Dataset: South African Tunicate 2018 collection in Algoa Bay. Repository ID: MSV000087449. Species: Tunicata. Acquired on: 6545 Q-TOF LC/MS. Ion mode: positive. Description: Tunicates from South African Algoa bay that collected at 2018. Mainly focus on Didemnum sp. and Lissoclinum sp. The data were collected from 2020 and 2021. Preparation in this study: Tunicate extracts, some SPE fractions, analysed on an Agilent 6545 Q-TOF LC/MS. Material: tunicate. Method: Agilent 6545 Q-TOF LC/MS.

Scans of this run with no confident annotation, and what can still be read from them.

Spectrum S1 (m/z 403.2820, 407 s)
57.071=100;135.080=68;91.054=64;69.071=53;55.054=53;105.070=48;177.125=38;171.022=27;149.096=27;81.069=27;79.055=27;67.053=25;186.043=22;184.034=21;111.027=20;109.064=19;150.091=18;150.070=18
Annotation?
Ion formula probably C23H40NaO4+.
Assigned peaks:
  177.125: C10H18NaO+
  149.096: C10H13O+
  135.080: C9H11O+
  109.064: C7H9O+
  105.070: C8H9+
  91.054: C7H7+
  79.055: C6H7+
  69.071: C5H9+
  67.053: C5H7+
  57.071: C4H9+
  55.054: C4H7+

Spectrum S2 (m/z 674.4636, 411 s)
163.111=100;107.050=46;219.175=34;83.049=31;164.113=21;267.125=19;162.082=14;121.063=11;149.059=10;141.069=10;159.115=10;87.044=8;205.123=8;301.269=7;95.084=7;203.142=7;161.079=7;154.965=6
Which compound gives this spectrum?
[M+NH4]+ of C39H60O8; best candidate, uncertain: CC(C)(C)c1cc(CCC(=O)OCC(CO)(CO)COC(=O)CCc2cc(C(C)(C)C)c(O)c(C(C)(C)C)c2)cc(C(C)(C)C)c1O. Likely class: Benzene and substituted derivatives.
Candidates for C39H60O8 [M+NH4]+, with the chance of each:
  CC(C)(C)c1cc(CCC(=O)OCC(CO)(CO)COC(=O)CCc2cc(C(C)(C)C)c(O)c(C(C)(C)C)c2)cc(C(C)(C)C)c1O: 0.57
  CC(C)(C)c1cc(CCC(=O)OCC(C)(COC(=O)CCc2cc(C(C)(C)C)c(O)c(C(C)(C)C)c2)C(O)O)cc(C(C)(C)C)c1O: 0.03
  something else: 0.40
Assigned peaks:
  267.125: C17H17NO2+•
  219.175: C15H23O+
  205.123: C13H17O2+
  203.142: C14H19O+
  163.111: C11H15O+
  149.059: C9H9O2+
  107.050: C7H7O+
  95.084: C7H11+
  87.044: C4H7O2+
  83.049: C5H7O+

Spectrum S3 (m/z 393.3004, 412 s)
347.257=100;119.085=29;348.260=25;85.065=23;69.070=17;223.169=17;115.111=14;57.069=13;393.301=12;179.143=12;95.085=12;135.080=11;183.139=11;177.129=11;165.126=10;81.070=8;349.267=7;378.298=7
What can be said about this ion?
Ion formula probably C24H41O4+.
Assigned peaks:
  393.301: C24H41O4+ precursor
  347.257: C22H35O3+ (loss of C2H6O)
  223.169: C14H23O2+ (loss of C10H18O2)
  183.139: C11H19O2+
  179.143: C12H19O+
  165.126: C11H17O+
  135.080: C9H11O+
  119.085: C9H11+
  115.111: C7H15O+
  95.085: C7H11+
  85.065: C5H9O+
  81.070: C6H9+
  69.070: C5H9+
  57.069: C4H9+

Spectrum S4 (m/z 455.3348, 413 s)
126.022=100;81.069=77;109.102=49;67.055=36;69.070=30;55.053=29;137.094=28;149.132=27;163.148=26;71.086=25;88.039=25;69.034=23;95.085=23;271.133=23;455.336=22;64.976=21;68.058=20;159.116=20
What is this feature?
Fragments with one fitting formula: 163.148 C12H19+, 149.132 C11H17+, 109.102 C8H13+, 95.085 C7H11+, 88.039 C3H6NO2+, 71.086 C5H11+, 69.070 C5H9+, 69.034 C4H5O+, 67.055 C5H7+.

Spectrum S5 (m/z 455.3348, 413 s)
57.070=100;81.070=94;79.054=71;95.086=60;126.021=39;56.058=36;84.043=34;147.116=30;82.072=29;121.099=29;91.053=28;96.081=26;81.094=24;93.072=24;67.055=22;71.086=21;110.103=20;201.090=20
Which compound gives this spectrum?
Ion formula probably C24H48NaO6+. This scan alone may not settle the call.
Candidates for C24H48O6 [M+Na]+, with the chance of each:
  3-(2,3-Dihydroxypropoxy)-2-hydroxypropyl stearate, CCCCCCCCCCCCCCCCCC(=O)OCC(O)COCC(O)CO: 0.13
  2-(hydroxymethyl)-6-(16-methylheptadecoxy)oxane-3,4,5-triol, CC(C)CCCCCCCCCCCCCCCOC1OC(CO)C(O)C(O)C1O: 0.05
  something else: 0.82
Assigned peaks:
  147.116: C11H15+
  95.086: C7H11+
  81.070: C6H9+
  79.054: C6H7+
  71.086: C5H11+
  67.055: C5H7+
  57.070: C4H9+

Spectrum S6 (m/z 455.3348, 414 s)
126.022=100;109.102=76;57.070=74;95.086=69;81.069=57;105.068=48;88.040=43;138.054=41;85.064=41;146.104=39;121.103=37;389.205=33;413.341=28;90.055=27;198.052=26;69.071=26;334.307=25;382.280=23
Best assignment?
Ion formula probably C24H48NaO6+. This scan alone may not settle the call.

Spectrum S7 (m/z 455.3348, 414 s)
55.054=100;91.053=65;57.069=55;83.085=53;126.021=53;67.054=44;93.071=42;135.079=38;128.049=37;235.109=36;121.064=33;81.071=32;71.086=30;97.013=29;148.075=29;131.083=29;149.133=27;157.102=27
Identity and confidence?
Ion formula probably C24H48NaO6+. This scan alone may not settle the call.
Candidates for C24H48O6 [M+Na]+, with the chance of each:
  3-(2,3-Dihydroxypropoxy)-2-hydroxypropyl stearate, CCCCCCCCCCCCCCCCCC(=O)OCC(O)COCC(O)CO: 0.11
  2-(hydroxymethyl)-6-(16-methylheptadecoxy)oxane-3,4,5-triol, CC(C)CCCCCCCCCCCCCCCOC1OC(CO)C(O)C(O)C1O: 0.04
  something else: 0.85
Assigned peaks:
  149.133: C11H17+
  135.079: C7H12NaO+
  97.013: CH5O5+
  93.071: C7H9+
  91.053: C7H7+
  83.085: C6H11+
  81.071: C6H9+
  71.086: C5H11+
  67.054: C5H7+
  57.069: C4H9+
  55.054: C4H7+

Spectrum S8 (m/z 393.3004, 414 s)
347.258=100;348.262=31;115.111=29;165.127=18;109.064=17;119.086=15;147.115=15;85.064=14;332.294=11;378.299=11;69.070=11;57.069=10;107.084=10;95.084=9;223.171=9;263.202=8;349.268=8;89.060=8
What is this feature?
Ion formula probably C24H41O4+.
Assigned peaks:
  347.258: C22H35O3+ (loss of C2H6O)
  165.127: C11H17O+
  119.086: C9H11+
  115.111: C7H15O+
  85.064: C5H9O+
  69.070: C5H9+
  57.069: C4H9+
